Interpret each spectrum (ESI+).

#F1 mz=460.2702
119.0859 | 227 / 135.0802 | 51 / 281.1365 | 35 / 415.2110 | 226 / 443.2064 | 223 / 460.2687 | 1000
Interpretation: Best ion formula, uncertain: C26H38NO6+. Confidence 0.59. Retention time: 38 s.
Assigned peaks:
- 460.2687 C26H38NO6+ (precursor)
- 415.2110 C24H31O6+ (loss of C2H7N)
- 281.1365 C15H21O5+
- 135.0802 C9H11O+
- 119.0859 C9H11+

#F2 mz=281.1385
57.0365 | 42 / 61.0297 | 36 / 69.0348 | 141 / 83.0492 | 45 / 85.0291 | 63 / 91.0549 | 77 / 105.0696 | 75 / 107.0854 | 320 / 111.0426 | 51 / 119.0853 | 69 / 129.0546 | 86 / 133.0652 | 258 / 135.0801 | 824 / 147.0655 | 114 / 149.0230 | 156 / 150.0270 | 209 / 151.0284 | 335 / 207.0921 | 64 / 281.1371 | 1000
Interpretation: Likely formula C15H20O5 ([M+H]+, ion C15H21O5+). Confidence 0.75. Retention time: 42 s.
Assigned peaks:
- 281.1371 C15H21O5+ (precursor)
- 149.0230 C8H5O3+
- 147.0655 C6H11O4+
- 135.0801 C9H11O+
- 133.0652 C9H9O+
- 129.0546 C6H9O3+
- 119.0853 C9H11+
- 107.0854 C8H11+
- 105.0696 C8H9+
- 91.0549 C7H7+
- 85.0291 C4H5O2+
- 83.0492 C5H7O+

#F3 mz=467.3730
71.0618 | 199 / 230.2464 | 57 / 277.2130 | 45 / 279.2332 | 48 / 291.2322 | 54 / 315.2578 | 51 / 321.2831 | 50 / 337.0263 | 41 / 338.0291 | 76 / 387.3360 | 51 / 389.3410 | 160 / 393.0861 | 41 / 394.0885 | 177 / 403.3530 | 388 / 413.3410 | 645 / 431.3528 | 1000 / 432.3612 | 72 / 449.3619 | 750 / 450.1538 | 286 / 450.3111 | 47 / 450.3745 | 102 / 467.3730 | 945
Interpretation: Best ion formula, uncertain: C28H51O5+. The call may need more than this one scan. Confidence 0.53. Retention time: 59 s.
Assigned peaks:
- 467.3730 C28H51O5+ (precursor)
- 449.3619 C28H49O4+ (loss of H2O)
- 431.3528 C28H47O3+ (loss of 2 H2O)
- 413.3410 C28H45O2+ (loss of 3 H2O)
- 389.3410 C26H45O2+ (loss of C2H6O3)
- 291.2322 C19H31O2+
- 279.2332 C18H31O2+

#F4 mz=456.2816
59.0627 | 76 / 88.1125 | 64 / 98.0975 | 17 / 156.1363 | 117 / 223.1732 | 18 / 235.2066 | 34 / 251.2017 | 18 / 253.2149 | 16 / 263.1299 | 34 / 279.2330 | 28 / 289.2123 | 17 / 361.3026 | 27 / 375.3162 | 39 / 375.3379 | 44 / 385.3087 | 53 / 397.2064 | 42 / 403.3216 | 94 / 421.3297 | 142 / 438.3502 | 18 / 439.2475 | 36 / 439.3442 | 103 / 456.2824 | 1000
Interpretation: Mass differences fit C3H9N to 397.2064. Fragments with one fitting formula: 88.1125 C5H14N+. Retention time: 66 s.

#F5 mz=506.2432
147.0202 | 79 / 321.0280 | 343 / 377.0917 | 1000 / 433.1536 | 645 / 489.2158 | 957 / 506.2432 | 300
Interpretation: Likely formula C23H38O7P2 ([M+NH4]+, ion C23H42NO7P2+). Confidence 0.81. Retention time: 124 s.
Assigned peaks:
- 506.2432 C23H42NO7P2+ (precursor)
- 489.2158 C23H39O7P2+ (loss of NH3)
- 433.1536 C19H31O7P2+ (loss of C4H11N)
- 377.0917 C15H23O7P2+
- 321.0280 C11H15O7P2+
- 147.0202 C5H8O3P+
Structure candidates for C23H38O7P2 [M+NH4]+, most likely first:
- CC(C)(C)c1cc(C(C)(C)C)c(OP2OCC3(CO2)COP(=O)(O)OC3)c(C(C)(C)C)c1 (in silico), p=18%
- something else, p=82%

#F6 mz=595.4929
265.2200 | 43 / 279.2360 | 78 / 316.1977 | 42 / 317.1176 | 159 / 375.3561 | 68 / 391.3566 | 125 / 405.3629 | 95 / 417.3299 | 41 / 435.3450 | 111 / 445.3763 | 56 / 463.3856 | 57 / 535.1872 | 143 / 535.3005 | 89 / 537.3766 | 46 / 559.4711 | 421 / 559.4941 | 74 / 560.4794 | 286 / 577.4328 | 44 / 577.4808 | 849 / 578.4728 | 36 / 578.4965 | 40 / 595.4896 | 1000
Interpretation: Likely formula C36H66O6 ([M+H]+, ion C36H67O6+). Confidence 0.79. Retention time: 131 s.
Assigned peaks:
- 595.4896 C36H67O6+ (precursor)
- 577.4808 C36H65O5+ (loss of H2O)
- 560.4794 C36H64O4+•
- 559.4711 C36H63O4+ (loss of 2 H2O)
- 435.3450 C27H47O4+
- 391.3566 C26H47O2+

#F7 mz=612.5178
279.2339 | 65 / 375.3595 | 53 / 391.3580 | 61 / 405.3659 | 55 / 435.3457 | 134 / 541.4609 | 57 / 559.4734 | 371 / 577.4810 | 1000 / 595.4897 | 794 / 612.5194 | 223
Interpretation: Likely formula C36H66O6 ([M+NH4]+, ion C36H70NO6+). Confidence 0.86. Retention time: 131 s.
Assigned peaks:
- 612.5194 C36H70NO6+ (precursor)
- 595.4897 C36H67O6+ (loss of NH3)
- 577.4810 C36H65O5+ (loss of H2O + NH3)
- 559.4734 C36H63O4+ (loss of 2 H2O + NH3)
- 541.4609 C36H61O3+ (loss of H9NO3)
- 391.3580 C26H47O2+

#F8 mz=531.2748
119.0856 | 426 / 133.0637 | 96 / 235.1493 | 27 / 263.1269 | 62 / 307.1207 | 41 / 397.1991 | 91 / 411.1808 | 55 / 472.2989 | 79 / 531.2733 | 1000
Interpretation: Best ion formula, uncertain: C33H39O6+. Another ion of the same compound would help confirm this. Confidence 0.86. Retention time: 138 s.
Assigned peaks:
- 531.2733 C33H39O6+ (precursor)
- 411.1808 C24H27O6+
- 397.1991 C24H29O5+
- 263.1269 C15H19O4+
- 235.1493 C18H19+
- 133.0637 C9H9O+
- 119.0856 C9H11+

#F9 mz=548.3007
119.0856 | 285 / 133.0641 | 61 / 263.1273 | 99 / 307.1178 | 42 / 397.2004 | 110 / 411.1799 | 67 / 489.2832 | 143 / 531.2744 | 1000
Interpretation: Likely formula C33H38O6 ([M+NH4]+, ion C33H42NO6+). Confidence 0.90. Retention time: 139 s.
Assigned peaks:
- 531.2744 C33H39O6+ (loss of NH3)
- 411.1799 C24H27O6+
- 397.2004 C24H29O5+
- 307.1178 C16H19O6+
- 263.1273 C15H19O4+
- 133.0641 C9H9O+
- 119.0856 C9H11+

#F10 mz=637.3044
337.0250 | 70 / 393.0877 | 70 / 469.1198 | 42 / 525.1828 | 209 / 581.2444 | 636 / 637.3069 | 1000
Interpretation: Best ion formula, uncertain: C33H51O8P2+. Another ion of the same compound would help confirm this. Confidence 0.76. Retention time: 154 s.
Assigned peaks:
- 637.3069 C33H51O8P2+ (precursor)
- 581.2444 C29H43O8P2+ (loss of C4H8)
- 525.1828 C25H35O8P2+
- 469.1198 C21H27O8P2+
- 393.0877 C15H23O8P2+

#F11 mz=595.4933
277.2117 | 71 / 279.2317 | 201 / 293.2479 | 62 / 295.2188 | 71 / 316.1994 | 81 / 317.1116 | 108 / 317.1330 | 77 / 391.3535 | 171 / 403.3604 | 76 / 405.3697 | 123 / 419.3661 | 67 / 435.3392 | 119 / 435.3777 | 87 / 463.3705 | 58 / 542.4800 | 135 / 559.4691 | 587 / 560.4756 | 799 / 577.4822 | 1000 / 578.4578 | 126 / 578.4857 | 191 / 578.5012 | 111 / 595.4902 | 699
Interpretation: Best ion formula, uncertain: C36H67O6+. The call may need more than this one scan. Retention time: 156 s.

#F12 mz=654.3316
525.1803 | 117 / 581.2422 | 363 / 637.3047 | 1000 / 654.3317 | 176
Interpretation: [M+NH4]+ of C33H50O8P2; best candidate, uncertain: CC(C)(C)c1ccc(OP2(=O)OCC3(CO2)COP(=O)(Oc2ccc(C(C)(C)C)cc2C(C)(C)C)OC3)c(C(C)(C)C)c1. Confidence 0.63. Retention time: 164 s.
Assigned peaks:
- 654.3317 C33H54NO8P2+ (precursor)
- 637.3047 C33H51O8P2+ (loss of NH3)
- 581.2422 C29H43O8P2+ (loss of C4H11N)
- 525.1803 C25H35O8P2+
Structure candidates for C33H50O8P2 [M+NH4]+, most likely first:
- CC(C)(C)c1ccc(OP2(=O)OCC3(CO2)COP(=O)(Oc2ccc(C(C)(C)C)cc2C(C)(C)C)OC3)c(C(C)(C)C)c1, p=63%
- something else, p=37%

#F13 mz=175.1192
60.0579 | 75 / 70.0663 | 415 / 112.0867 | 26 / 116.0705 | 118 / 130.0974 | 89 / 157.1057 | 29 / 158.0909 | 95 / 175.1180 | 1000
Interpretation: Best ion formula, uncertain: C6H15N4O2+. The call may need more than this one scan. Retention time: 188 s.

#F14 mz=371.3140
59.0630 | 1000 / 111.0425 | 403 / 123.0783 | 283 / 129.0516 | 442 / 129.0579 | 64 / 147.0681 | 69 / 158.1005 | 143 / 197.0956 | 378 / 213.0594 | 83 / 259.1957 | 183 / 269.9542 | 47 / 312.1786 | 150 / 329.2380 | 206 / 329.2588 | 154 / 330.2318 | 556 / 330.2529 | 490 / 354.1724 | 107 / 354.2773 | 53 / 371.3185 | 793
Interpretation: Best ion formula, uncertain: C22H43O4+. This scan alone may not settle the call. Retention time: 196 s.

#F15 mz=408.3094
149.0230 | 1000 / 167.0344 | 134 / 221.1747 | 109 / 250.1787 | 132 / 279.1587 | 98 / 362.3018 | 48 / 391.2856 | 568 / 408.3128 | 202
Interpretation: Likely formula C24H38O4 ([M+NH4]+, ion C24H42NO4+). Likely class: Benzene and substituted derivatives. Confidence 0.87. Retention time: 199 s.
Assigned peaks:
- 408.3128 C24H42NO4+ (precursor)
- 391.2856 C24H39O4+ (loss of NH3)
- 279.1587 C16H23O4+
- 250.1787 C15H24NO2+
- 221.1747 C11H25O4+
- 167.0344 C8H7O4+
- 149.0230 C8H5O3+
Structure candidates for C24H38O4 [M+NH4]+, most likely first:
- Bis(2-ethylhexyl) terephthalate, CCCCC(CC)COC(=O)c1ccc(C(=O)OCC(CC)CCCC)cc1, p=30%
- bis(2-ethylhexyl) benzene-1,3-dicarboxylate, CCCCC(CC)COC(=O)c1cccc(C(=O)OCC(CC)CCCC)c1, p=9%
- dioctyl benzene-1,4-dicarboxylate, CCCCCCCCOC(=O)c1ccc(C(=O)OCCCCCCCC)cc1, p=6%
- bis(6-methylheptyl) benzene-1,3-dicarboxylate, CC(C)CCCCCOC(=O)c1cccc(C(=O)OCCCCCC(C)C)c1, p=4%
- dioctyl benzene-1,3-dicarboxylate, CCCCCCCCOC(=O)c1cccc(C(=O)OCCCCCCCC)c1, p=4%
- something else, p=47%

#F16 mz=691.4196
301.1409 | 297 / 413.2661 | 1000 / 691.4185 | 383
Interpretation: Best ion formula, uncertain: C40H60NaO8+. This scan alone may not settle the call. Confidence 0.89. Retention time: 202 s.
Assigned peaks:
- 691.4185 C40H60NaO8+ (precursor)
- 301.1409 C16H22NaO4+

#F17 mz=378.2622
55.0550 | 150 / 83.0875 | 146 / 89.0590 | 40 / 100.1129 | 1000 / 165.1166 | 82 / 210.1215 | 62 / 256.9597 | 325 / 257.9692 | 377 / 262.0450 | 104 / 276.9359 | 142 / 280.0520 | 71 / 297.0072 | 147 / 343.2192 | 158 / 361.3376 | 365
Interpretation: Best ion formula, uncertain: C22H36NO4+. This scan alone may not settle the call. Retention time: 204 s.

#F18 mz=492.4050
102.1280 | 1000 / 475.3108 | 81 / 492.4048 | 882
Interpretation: Best ion formula, uncertain: C30H54NO4+. This scan alone may not settle the call. Confidence 0.79. Retention time: 207 s.

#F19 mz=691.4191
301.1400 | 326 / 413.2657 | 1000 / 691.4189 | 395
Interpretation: Best ion formula, uncertain: C40H60NaO8+. This scan alone may not settle the call. Confidence 0.84. Retention time: 215 s.
Assigned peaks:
- 691.4189 C40H60NaO8+ (precursor)
- 301.1400 C16H22NaO4+

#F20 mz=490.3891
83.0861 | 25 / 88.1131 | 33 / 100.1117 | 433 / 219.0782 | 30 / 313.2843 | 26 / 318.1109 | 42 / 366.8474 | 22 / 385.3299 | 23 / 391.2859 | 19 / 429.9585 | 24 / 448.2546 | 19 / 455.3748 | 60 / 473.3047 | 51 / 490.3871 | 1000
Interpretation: Best ion formula, uncertain: C30H52NO4+. Confidence 0.56. Retention time: 220 s.
Assigned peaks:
- 490.3871 C30H52NO4+ (precursor)
- 455.3748 C30H49NO2+•
- 391.2859 C24H39O4+ (loss of C6H13N)
- 385.3299 C23H45O4+
- 100.1117 C6H14N+
- 83.0861 C6H11+

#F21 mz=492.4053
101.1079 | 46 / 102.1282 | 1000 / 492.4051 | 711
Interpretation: Best ion formula, uncertain: C30H54NO4+. Confidence 0.81. Retention time: 235 s.

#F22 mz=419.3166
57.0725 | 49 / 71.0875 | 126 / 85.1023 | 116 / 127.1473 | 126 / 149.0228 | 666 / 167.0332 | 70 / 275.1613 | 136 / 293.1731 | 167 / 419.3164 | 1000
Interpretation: [M+H]+ of C26H42O4; probably Diisononyl phthalate, CC(C)CCCCCCOC(=O)c1ccccc1C(=O)OCCCCCCC(C)C or a near isomer. Likely class: Benzene and substituted derivatives. Confidence 0.76. Retention time: 265 s.
Assigned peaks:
- 419.3164 C26H43O4+ (precursor)
- 293.1731 C17H25O4+
- 167.0332 C8H7O4+
- 149.0228 C8H5O3+
- 127.1473 C9H19+
Structure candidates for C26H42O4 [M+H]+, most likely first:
- Diisononyl phthalate, CC(C)CCCCCCOC(=O)c1ccccc1C(=O)OCCCCCCC(C)C, p=76%
- Bis(3,5,5-trimethylhexyl) phthalate, CC(CCOC(=O)c1ccccc1C(=O)OCCC(C)CC(C)(C)C)CC(C)(C)C, p=8%
- something else, p=16%

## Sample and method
Run type: pooled QC
Method: QTOF positive mode
Title: Metabolomics Workbench ST000683 - GNPS - Untargeted Lipidomics for hepatic lipid profile wild type versus knockout
MassIVE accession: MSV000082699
